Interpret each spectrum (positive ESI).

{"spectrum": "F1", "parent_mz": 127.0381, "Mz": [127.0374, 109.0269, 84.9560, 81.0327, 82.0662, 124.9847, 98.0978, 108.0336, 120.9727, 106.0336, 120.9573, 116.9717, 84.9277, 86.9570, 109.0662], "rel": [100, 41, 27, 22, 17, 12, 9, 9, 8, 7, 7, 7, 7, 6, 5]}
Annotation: Best ion formula, uncertain: C6H7O3+. A better scan would help confirm this. Observed at 2.8 min.

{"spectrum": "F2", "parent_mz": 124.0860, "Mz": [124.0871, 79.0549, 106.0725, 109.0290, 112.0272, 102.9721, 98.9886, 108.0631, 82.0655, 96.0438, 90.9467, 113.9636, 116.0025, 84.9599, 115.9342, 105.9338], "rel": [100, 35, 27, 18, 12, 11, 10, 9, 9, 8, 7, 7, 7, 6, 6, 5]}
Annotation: Best ion formula, uncertain: C6H10N3+. A better scan would help confirm this. Observed at 2.5 min.

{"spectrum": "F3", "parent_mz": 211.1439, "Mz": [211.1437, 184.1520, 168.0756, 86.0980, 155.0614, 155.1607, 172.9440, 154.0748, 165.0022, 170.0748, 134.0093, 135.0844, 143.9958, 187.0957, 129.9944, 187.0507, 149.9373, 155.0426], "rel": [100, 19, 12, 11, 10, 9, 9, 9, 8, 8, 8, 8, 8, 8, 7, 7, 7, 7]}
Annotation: The ion is C11H19N2O2+. A better scan would help confirm this. Observed at 2.9 min.

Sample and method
Instrument: maXis 4G
Sample: run type: blank
Data set: AMG Bloom Attack
Accession: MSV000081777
